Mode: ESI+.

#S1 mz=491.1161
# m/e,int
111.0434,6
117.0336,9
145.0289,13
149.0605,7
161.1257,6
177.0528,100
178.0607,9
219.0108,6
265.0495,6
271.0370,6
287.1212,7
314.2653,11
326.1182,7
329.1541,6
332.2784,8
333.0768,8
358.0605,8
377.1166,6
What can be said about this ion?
Ion formula C23H23O12+; adduct and structure open. This scan alone may not settle the call. Confidence 0.91. RT 203 s.

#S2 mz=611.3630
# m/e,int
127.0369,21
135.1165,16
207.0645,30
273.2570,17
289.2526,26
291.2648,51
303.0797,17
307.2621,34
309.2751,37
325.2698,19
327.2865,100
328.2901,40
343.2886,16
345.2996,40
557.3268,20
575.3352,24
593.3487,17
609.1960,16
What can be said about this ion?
Losses from the precursor: H2O to 593.3487, 2 H2O to 575.3352, 3 H2O to 557.3268. By mass alone: 135.1165 C10H15+. Formula: undetermined. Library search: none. RT 205 s.

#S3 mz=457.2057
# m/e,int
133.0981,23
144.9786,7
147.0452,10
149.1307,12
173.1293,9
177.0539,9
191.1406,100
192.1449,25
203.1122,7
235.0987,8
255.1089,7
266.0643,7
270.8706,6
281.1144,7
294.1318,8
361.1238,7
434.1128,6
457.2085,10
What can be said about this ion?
Losses from the precursor: C12H20O10 to 133.0981. Ion formula probably C22H33O10+. This scan alone may not settle the call. Confidence 0.80. RT 206 s.

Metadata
Source: Citrus sinensis
MS platform: maXis 4G
Preparation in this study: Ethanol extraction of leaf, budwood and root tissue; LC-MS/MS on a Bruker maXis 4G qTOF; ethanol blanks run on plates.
Run details: material: Roots; disease rating: 3.5; health: Sick; setting: orchard grove; genotype: rootstock Sour Orange; strain: Parson Brown scion; extract: ethanol
Data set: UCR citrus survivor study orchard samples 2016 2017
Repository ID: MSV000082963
